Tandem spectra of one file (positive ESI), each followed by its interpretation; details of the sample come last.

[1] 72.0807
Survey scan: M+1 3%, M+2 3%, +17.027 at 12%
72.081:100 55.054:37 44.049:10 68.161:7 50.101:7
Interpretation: Likely formula C4H9N ([M+H]+, ion C4H10N+). Retention time: 767 s. CE 50.
Ranked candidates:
Pyrrolidine, C1CCNC1 as [M+H]+ 22%
1-aminobutan-2-ol, CCC(O)CN as [M+H-H2O]+ 3%
something else 75%
Assigned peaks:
44.049 C2H6N+ (C2H4 lost)
55.054 C4H7+ (NH3 lost)
72.081 C4H10N+ precursor

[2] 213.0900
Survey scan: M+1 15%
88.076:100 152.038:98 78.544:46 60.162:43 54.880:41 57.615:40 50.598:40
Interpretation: Best ion formula, uncertain: C6H17N2O4S+. Much of the strong signal is not assigned to this ion. Retention time: 766 s. CE 50.

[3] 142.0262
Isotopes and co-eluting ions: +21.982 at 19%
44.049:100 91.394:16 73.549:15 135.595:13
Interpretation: [M+H]+ of C2H8NO4P; best candidate, uncertain: Ethanolamine phosphate, NCCOP(=O)(O)O. This scan alone may not settle the call. Retention time: 766 s. CE 50.
Ranked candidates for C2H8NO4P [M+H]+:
Ethanolamine phosphate, NCCOP(=O)(O)O 59%
something else 41%
Assigned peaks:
44.049 C2H6N+ (H3PO4 lost)

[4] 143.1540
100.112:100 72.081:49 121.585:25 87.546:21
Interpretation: Ion formula C8H19N2+; adduct and structure open. Retention time: 766 s. CE 50.
Assigned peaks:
72.081 C4H10N+ (C4H9N lost)
100.112 C6H14N+ (C2H5N lost)

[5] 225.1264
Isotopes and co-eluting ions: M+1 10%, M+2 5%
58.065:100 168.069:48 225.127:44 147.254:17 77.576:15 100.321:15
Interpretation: Ion formula C8H21N2O3S+; adduct and structure open. Retention time: 765 s. CE 50.
Ranked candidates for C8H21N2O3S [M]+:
3-aminopropyl-dimethyl-(3-sulfopropyl)azanium, C[N+](C)(CCCN)CCCS(=O)(=O)O 30%
something else 70%
Assigned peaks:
58.065 C3H8N+
168.069 C5H14NO3S+ (C3H7N lost)
225.127 C8H21N2O3S+ precursor

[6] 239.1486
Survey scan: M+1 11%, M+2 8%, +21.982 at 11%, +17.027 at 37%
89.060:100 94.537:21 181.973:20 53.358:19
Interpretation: Ion formula C10H23O6+; adduct and structure open. This scan alone may not settle the call. Retention time: 767 s. CE 50.
Ranked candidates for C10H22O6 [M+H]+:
pentaethylene glycol, OCCOCCOCCOCCOCCO 42%
something else 58%
Assigned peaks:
89.060 C4H9O2+

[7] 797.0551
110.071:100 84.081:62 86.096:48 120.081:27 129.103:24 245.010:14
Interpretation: Small ions: 129.103 C6H13N2O+, 120.081 C8H10N+, 110.071 C5H8N3+, 86.096 C5H12N+, 84.081 C5H10N+. The spectrum may be mixed. Retention time: 766 s. CE 50.

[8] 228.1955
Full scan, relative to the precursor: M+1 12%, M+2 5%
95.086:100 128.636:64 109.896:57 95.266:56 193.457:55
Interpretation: Ion formula C13H26NO2+; adduct and structure open. This scan alone may not settle the call. Much of the strong signal is not assigned to this ion. Retention time: 766 s. CE 50.

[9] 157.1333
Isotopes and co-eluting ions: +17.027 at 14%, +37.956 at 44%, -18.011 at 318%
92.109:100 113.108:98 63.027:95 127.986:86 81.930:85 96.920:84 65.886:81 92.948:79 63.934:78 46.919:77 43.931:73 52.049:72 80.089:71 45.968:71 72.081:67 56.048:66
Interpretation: Ion formula C8H17N2O+; adduct and structure open. This scan alone may not settle the call. Much of the strong signal is not assigned to this ion. Retention time: 767 s. CE 50.

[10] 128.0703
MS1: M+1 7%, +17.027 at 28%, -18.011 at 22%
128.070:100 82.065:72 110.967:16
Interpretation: Ion formula C6H10NO2+; adduct and structure open. This scan alone may not settle the call. Retention time: 765 s. CE 50.
Ranked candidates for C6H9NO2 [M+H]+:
2,3,4,5-tetrahydropyridine-2-carboxylic acid, O=C(O)C1CCCC=N1 7%
4-Methylene-proline, C=C1CNC(C(=O)O)C1 3%
something else 90%
Assigned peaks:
82.065 C5H8N+ (CH2O2 lost)
128.070 C6H10NO2+ precursor

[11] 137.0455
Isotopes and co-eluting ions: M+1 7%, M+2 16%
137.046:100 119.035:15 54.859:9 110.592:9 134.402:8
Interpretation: Ion formula C5H5N4O+; adduct and structure open. This scan alone may not settle the call. Retention time: 765 s. CE 50.

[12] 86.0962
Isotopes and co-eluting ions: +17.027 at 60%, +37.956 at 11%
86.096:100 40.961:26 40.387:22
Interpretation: Best ion formula, uncertain: C5H12N+. This scan alone may not settle the call. Retention time: 766 s. CE 50.

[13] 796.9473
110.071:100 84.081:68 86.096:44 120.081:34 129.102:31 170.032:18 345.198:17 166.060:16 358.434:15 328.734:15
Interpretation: Small ions: 129.102 C6H13N2O+, 110.071 C5H8N3+, 86.096 C5H12N+, 84.081 C5H10N+. The spectrum may be mixed. Retention time: 765 s. CE 50.

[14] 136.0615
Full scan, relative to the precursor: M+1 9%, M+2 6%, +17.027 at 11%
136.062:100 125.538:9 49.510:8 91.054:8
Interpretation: Ion formula C5H6N5+; adduct and structure open. This scan alone may not settle the call. Retention time: 765 s. CE 50.

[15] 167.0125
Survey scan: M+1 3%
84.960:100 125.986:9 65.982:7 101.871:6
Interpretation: Reads as inorganic or metal-containing ion. Retention time: 766 s. CE 50.

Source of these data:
MS platform: Thermo Orbitrap Exploris 240
Run type: pooled QC
This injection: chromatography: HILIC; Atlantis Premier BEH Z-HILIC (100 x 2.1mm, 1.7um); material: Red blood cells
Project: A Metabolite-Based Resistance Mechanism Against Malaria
